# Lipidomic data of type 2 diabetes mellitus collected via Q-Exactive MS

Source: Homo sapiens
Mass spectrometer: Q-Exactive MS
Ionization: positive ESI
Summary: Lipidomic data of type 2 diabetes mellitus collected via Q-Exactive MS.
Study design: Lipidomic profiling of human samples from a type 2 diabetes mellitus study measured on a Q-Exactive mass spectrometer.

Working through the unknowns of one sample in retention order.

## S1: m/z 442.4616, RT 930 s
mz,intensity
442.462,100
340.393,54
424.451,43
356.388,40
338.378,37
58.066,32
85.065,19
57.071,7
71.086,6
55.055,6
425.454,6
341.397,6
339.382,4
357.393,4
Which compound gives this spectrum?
Composition C28H60NO2+; not identified further.

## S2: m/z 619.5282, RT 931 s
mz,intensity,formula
619.531,100,C39H71O5+ (precursor)
95.086,65,C7H11+
601.519,64,
81.070,60,C6H9+
67.055,42,C5H7+
69.071,40,C5H9+
83.086,35,C6H11+
109.102,33,C8H13+
97.102,26,C7H13+
339.289,24,
121.101,22,C9H13+
337.274,20,C21H37O3+
93.070,19,C7H9+
135.117,19,C10H15+
Which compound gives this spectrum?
Likely formula C39H70O5 ([M+H]+, ion C39H71O5+). Estimated probability 0.82.

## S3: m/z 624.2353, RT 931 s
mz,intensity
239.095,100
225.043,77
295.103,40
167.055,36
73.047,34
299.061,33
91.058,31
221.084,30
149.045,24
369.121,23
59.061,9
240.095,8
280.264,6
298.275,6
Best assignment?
Likely siloxane background ion. Estimated probability 0.95.

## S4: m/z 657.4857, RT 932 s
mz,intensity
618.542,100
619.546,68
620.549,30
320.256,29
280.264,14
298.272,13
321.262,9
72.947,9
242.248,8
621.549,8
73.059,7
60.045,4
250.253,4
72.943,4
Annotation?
Tentative composition C39H70KO5+. Another ion of the same compound would help confirm this.

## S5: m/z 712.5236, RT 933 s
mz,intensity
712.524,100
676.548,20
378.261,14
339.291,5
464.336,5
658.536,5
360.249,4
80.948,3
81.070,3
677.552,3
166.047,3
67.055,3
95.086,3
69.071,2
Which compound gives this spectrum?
Mass differences fit HCl to 676.548. By mass alone: 95.086 C7H11+, 81.070 C6H9+, 69.071 C5H9+, 67.055 C5H7+. Formula: undetermined. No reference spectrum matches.

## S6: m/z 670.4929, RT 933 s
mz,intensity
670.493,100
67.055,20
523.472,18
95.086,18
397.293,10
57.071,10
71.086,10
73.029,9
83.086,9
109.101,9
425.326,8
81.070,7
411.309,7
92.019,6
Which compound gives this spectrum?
By mass alone: 109.101 C8H13+, 95.086 C7H11+, 83.086 C6H11+, 81.070 C6H9+, 73.029 C3H5O2+, 71.086 C5H11+, 67.055 C5H7+. Formula: undetermined. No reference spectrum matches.

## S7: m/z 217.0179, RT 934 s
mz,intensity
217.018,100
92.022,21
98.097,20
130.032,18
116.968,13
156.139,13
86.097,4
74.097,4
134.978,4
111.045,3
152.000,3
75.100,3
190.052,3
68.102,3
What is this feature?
By mass alone: 111.045 C6H7O2+. Formula: undetermined. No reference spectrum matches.

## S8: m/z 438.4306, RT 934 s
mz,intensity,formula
338.378,100,
71.086,60,C5H11+
57.071,53,C4H9+
74.061,36,C3H8NO+
354.371,36,
58.066,36,C3H8N+
85.065,35,C5H9O+
84.081,34,C5H10N+
352.392,34,
396.420,31,
85.102,28,C6H13+
60.045,26,C2H6NO+
116.071,21,C5H10NO2+
186.186,18,C11H24NO+
What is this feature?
Tentative composition C28H56NO2+. Estimated probability 0.50.

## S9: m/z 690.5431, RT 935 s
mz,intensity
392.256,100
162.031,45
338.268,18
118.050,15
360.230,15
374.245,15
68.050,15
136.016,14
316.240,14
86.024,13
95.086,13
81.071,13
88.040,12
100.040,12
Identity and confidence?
By mass alone: 118.050 C4H8NO3+, 100.040 C4H6NO2+, 95.086 C7H11+, 88.040 C3H6NO2+, 86.024 C3H4NO2+, 81.071 C6H9+, 68.050 C4H6N+. Formula: undetermined. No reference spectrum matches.

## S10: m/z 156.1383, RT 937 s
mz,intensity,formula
58.066,100,C3H8N+
98.097,62,C6H12N+
156.138,59,C9H18NO+ (precursor)
96.081,10,C6H10N+
70.066,5,C4H8N+
114.953,4,
81.071,2,
92.023,2,
59.069,2,
Which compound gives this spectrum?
Tentatively Triacetonamine, CC1(C)CC(=O)CC(C)(C)N1 (C9H17NO, [M+H]+). Estimated probability 0.66.
Structure candidates for C9H17NO [M+H]+, most likely first: Triacetonamine, CC1(C)CC(=O)CC(C)(C)N1: 0.66; none of these: 0.34

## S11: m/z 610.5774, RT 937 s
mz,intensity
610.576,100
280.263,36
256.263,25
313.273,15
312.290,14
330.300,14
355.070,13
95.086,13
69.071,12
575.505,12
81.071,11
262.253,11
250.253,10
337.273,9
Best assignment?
Tentative composition C38H76NO4+.

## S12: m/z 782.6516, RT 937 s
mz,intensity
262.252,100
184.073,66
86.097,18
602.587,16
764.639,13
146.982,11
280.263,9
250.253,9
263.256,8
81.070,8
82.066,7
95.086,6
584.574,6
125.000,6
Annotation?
By mass alone: 95.086 C7H11+, 86.097 C5H12N+, 82.066 C5H8N+, 81.070 C6H9+. Formula: undetermined. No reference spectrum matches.

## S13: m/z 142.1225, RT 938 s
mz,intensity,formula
84.081,100,C5H10N+
142.123,89,C8H16NO+ (precursor)
58.066,58,C3H8N+
71.061,7,
72.045,6,C3H6NO+
85.084,3,
92.022,3,
60.045,2,
83.086,2,
99.081,2,
83.050,2,
What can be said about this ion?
Likely formula C8H15NO ([M+H]+, ion C8H16NO+). Estimated probability 0.72.

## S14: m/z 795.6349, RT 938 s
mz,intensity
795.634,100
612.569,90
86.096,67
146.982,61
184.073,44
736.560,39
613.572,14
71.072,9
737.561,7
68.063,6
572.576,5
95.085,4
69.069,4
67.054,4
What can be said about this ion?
Composition C44H89N2NaO6P+; not identified further.

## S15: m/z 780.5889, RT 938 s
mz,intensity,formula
389.304,100,
392.292,41,C24H40O4+•
81.070,29,C6H9+
67.055,26,C5H7+
184.073,23,C5H15NO4P+
93.070,22,C7H9+
95.086,21,C7H11+
79.055,19,C6H7+
91.055,19,C7H7+
294.315,12,
69.071,12,C5H9+
107.086,11,C8H11+
121.101,11,C9H13+
119.086,10,C9H11+
Best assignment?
Composition C45H83NO7P+; not identified further. Class: Glycerophospholipids. Estimated probability 1.00.

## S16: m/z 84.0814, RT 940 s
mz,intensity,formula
55.055,100,C4H7+
84.081,35,C5H10N+ (precursor)
53.003,30,
56.058,7,
78.899,5,
Best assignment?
Tentative composition C5H10N+. Estimated probability 0.85.

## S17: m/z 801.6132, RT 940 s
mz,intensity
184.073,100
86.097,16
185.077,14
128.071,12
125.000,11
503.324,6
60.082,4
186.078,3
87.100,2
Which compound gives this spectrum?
By mass alone: 128.071 C6H10NO2+, 86.097 C5H12N+. Formula: undetermined. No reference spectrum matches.

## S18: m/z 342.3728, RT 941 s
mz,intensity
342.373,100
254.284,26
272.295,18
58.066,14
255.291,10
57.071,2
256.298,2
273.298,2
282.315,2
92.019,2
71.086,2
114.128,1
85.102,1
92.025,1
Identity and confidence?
Composition C22H48NO+; not identified further.

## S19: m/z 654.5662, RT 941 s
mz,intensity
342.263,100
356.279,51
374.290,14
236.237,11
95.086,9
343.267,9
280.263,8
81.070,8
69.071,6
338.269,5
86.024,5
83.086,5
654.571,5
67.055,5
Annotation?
By mass alone: 95.086 C7H11+, 86.024 C3H4NO2+, 83.086 C6H11+, 81.070 C6H9+, 69.071 C5H9+. Formula: undetermined. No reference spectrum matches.

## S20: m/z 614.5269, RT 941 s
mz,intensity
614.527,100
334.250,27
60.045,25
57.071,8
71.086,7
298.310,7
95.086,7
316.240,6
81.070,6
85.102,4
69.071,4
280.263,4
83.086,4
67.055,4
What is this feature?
By mass alone: 95.086 C7H11+, 85.102 C6H13+, 83.086 C6H11+, 81.070 C6H9+, 71.086 C5H11+, 69.071 C5H9+, 67.055 C5H7+. Formula: undetermined. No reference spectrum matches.

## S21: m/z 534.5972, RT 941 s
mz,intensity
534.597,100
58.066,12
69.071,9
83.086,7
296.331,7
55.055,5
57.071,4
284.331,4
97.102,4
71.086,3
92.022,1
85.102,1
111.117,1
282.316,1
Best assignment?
By mass alone: 111.117 C8H15+, 97.102 C7H13+, 85.102 C6H13+, 83.086 C6H11+, 71.086 C5H11+, 69.071 C5H9+. Formula: undetermined. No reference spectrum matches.

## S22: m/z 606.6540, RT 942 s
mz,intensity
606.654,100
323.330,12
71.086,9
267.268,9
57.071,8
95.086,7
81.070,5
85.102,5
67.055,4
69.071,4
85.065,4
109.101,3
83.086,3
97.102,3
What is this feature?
By mass alone: 109.101 C8H13+, 97.102 C7H13+, 95.086 C7H11+, 85.102 C6H13+, 85.065 C5H9O+, 83.086 C6H11+, 81.070 C6H9+, 71.086 C5H11+, 69.071 C5H9+, 67.055 C5H7+. Formula: undetermined. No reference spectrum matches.

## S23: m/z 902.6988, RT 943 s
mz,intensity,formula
184.073,100,C5H15NO4P+
86.097,18,C5H12N+
902.698,12,C54H97NO7P+ (precursor)
125.000,11,C2H6O4P+
185.077,3,
104.107,2,
Which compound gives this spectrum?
Likely formula C54H96NO7P ([M+H]+, ion C54H97NO7P+). Estimated probability 0.85.

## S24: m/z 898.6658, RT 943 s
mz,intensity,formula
898.666,100,C52H94NNaO7P+ (precursor)
146.982,76,C2H5NaO4P+
86.097,56,C5H12N+
81.070,37,C6H9+
95.086,36,C7H11+
839.592,30,
67.055,30,C5H7+
69.071,23,C5H9+
715.597,20,
83.086,15,C6H11+
109.101,14,C8H13+
97.102,13,C7H13+
71.074,9,
79.055,8,C6H7+
Annotation?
Likely the lipid PC O-44:6 (C52H94NO7P, [M+Na]+). Another ion of the same compound would help confirm this. Estimated probability 0.88.

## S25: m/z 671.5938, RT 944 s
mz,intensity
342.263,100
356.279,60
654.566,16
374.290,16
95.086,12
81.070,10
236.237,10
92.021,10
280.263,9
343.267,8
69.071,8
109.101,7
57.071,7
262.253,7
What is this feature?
Tentative composition C39H79N2O6+. Another ion of the same compound would help confirm this.

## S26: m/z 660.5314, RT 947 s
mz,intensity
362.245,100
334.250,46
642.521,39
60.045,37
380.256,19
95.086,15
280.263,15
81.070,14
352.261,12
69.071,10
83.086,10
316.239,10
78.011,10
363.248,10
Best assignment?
Candidate ion formulas, none certain: C39H70N3O5+, score 0.64. Top candidate: [M+H]+ of C39H69N3O5. Assuming C39H70N3O5+: main product ions: 642.521 C39H68N3O4+, 380.256 C20H34N3O4+, 362.245 C20H32N3O3+, 352.261 C19H34N3O3+, 334.250 C19H32N3O2+, 316.239 C19H30N3O+, 95.086 C7H11+, 83.086 C6H11+, 81.070 C6H9+, 69.071 C5H9+, 60.045 C2H6NO+. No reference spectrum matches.

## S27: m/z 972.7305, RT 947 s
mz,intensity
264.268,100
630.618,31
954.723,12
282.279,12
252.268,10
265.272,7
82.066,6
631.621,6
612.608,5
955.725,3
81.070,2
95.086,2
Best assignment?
Composition C54H102NO13+; not identified further.

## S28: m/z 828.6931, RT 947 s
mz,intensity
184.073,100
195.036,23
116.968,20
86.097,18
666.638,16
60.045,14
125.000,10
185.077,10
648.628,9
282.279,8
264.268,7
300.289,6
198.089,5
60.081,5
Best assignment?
By mass alone: 86.097 C5H12N+, 60.045 C2H6NO+. Formula: undetermined. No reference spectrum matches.

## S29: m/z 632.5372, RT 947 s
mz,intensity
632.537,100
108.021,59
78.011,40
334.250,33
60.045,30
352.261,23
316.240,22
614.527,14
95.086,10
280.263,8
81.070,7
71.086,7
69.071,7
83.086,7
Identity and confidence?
By mass alone: 95.086 C7H11+, 83.086 C6H11+, 81.070 C6H9+, 71.086 C5H11+, 69.071 C5H9+. Formula: undetermined. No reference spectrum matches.
